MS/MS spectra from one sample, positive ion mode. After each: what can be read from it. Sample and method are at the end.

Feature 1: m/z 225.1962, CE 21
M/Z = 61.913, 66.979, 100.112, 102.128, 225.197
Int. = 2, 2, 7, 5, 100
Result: Ion C13H25N2O+, likely [M+H]+ of C13H24N2O; structure open. Estimated probability 0.78. Elutes at 1.0 min.
Possible structures for C13H24N2O [M+H]+ (probability): 0.36 Dicyclohexylurea, O=C(NC1CCCCC1)NC1CCCCC1 | 0.64 something else
Assigned peaks: 225.197 precursor | 102.128 C6H16N+ | 100.112 C6H14N+

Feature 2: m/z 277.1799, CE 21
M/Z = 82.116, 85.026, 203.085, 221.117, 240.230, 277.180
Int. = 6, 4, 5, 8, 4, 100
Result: Best ion formula, uncertain: C17H25O3+. This scan alone may not settle the call. Elutes at 1.0 min.

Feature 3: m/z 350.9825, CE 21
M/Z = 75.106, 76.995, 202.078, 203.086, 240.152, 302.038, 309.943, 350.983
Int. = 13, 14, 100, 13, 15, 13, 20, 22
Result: Likely inorganic or metal-containing ion. This scan alone may not settle the call. Estimated probability 0.78. Elutes at 1.0 min.

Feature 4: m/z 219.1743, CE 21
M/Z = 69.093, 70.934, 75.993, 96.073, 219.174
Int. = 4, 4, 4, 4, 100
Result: Best ion formula, uncertain: C15H23O+. This scan alone may not settle the call. Elutes at 1.0 min.

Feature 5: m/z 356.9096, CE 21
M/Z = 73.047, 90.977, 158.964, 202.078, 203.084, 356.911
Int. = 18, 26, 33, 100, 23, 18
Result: Likely inorganic or metal-containing ion. This scan alone may not settle the call. Estimated probability 0.78. Elutes at 1.0 min.

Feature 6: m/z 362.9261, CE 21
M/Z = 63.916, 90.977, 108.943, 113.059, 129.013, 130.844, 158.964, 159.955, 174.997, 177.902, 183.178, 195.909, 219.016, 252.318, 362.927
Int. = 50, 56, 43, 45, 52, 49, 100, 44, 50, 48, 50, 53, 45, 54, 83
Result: Probably not a sample metabolite as such: salt cluster ion, C5HO6F6Na4+. This scan alone may not settle the call. Estimated probability 0.86. Elutes at 1.0 min.

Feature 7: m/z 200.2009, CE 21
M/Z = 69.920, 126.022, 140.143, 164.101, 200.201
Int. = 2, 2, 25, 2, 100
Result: Ion C12H26NO+, likely [M+H]+ of C12H25NO; structure open. Estimated probability 0.80. Elutes at 1.0 min.
Assigned peaks: 200.201 precursor | 140.143 C9H18N+ (C3H8O lost)

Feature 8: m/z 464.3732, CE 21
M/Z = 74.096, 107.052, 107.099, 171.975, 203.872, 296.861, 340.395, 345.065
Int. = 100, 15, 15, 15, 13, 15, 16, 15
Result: Best ion formula, uncertain: C28H50NO4+. Elutes at 1.0 min.

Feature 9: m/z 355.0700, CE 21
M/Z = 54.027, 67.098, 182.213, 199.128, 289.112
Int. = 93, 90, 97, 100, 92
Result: Likely siloxane background ion. This scan alone may not settle the call. Estimated probability 0.93. Elutes at 1.0 min.

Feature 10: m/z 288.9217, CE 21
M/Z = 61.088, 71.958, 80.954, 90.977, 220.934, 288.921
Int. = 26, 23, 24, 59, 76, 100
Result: Likely inorganic or metal-containing ion. Estimated probability 0.80. Elutes at 1.0 min.

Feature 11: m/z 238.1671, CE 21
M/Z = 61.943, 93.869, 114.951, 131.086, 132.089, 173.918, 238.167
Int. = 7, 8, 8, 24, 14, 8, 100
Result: The ion is C18H21+. What was isolated is the M+1 isotope of that ion. Elutes at 1.0 min.

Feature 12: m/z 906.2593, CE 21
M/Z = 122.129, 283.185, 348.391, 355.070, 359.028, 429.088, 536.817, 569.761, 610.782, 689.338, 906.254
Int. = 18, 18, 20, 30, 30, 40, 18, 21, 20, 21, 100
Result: Likely siloxane background ion. This scan alone may not settle the call. Estimated probability 0.93. Elutes at 1.0 min.

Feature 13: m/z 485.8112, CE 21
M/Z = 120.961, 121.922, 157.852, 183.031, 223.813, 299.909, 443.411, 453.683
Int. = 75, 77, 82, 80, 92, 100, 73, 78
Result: Likely inorganic or metal-containing ion. Estimated probability 0.65. Elutes at 1.0 min.

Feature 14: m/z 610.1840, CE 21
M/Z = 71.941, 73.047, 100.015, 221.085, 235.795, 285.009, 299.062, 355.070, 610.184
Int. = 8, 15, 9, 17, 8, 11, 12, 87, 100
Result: Likely siloxane background ion. This scan alone may not settle the call. Estimated probability 0.93. Elutes at 1.0 min.

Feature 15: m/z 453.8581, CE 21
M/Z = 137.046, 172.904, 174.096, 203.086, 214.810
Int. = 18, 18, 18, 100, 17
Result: Likely inorganic or metal-containing ion. This scan alone may not settle the call. Estimated probability 0.78. Elutes at 1.0 min.

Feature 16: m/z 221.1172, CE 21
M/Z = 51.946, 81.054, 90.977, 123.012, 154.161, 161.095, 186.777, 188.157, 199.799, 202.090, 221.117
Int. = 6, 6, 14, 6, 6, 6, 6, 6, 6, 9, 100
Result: Best ion formula, uncertain: C13H17O3+. This scan alone may not settle the call. The spectrum may be mixed. Elutes at 1.0 min.

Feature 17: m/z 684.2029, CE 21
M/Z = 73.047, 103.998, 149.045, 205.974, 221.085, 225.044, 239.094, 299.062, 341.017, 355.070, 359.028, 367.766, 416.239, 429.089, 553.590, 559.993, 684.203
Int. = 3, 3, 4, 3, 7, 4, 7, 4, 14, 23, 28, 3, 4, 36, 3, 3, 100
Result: Likely siloxane background ion. Estimated probability 0.95. Elutes at 1.1 min.

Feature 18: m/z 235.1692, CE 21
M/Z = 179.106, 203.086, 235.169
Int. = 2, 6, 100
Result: Best ion formula, uncertain: C15H23O2+. This scan alone may not settle the call. Elutes at 1.1 min.

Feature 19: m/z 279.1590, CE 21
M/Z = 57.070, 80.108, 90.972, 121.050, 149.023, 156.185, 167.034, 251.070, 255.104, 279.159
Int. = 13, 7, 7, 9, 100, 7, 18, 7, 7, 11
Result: Tentatively MEHP, CCCCC(CC)COC(=O)c1ccccc1C(=O)O (C16H22O4, [M+H]+). Estimated probability 0.64. Elutes at 1.1 min.
Possible structures for C16H22O4 [M+H]+ (probability): 0.64 MEHP, CCCCC(CC)COC(=O)c1ccccc1C(=O)O | 0.04 Octyl hydrogen phthalate, CCCCCCCCOC(=O)c1ccccc1C(=O)O | 0.32 something else
Assigned peaks: 279.159 precursor | 167.034 C8H7O4+ | 149.023 C8H5O3+ | 121.050 C4H9O4+ | 57.070 C4H9+

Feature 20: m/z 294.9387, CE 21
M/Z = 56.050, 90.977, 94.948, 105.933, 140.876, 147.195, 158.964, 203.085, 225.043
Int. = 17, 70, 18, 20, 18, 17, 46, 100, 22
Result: Probably not a sample metabolite as such: salt cluster ion, C4H4O8Na5+. Estimated probability 0.90. Elutes at 1.1 min.

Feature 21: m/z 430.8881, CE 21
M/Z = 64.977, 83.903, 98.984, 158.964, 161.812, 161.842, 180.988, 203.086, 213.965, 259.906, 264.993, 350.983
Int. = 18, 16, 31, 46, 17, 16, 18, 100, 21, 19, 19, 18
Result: Likely inorganic or metal-containing ion. Estimated probability 0.65. The spectrum may be mixed. Elutes at 1.1 min.

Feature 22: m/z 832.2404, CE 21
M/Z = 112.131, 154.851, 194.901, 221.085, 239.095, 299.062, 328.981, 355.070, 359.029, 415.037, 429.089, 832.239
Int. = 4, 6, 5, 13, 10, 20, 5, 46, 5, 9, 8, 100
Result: Likely siloxane background ion. Estimated probability 0.95. Elutes at 1.1 min.

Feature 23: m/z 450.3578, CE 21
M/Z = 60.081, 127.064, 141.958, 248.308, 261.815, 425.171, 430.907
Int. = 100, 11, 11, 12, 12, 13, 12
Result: Best ion formula, uncertain: C27H48NO4+. Estimated probability 0.68. Elutes at 1.1 min.
Assigned peaks: 60.081 C3H10N+

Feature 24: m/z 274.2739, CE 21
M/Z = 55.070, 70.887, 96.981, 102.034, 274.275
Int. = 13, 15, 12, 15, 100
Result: Best ion formula, uncertain: C16H36NO2+. Elutes at 1.1 min.

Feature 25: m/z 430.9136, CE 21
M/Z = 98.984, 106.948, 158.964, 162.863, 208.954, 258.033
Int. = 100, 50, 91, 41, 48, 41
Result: Likely inorganic or metal-containing ion. Estimated probability 0.65. The spectrum may be mixed. Elutes at 1.1 min.

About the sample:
Organism or sample type: Homo sapiens; human cytomegalovirus
Mass spectrometer: Thermo Orbitrap Exploris 240
Study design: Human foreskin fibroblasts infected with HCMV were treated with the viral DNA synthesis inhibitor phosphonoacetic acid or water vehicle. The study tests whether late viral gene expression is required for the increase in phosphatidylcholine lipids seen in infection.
Dose: 100 ug/mL
Time: 72 hours post infection
Material: cultured primary fibroblast cells
Method: positive mode, reversed phase C18
Strain: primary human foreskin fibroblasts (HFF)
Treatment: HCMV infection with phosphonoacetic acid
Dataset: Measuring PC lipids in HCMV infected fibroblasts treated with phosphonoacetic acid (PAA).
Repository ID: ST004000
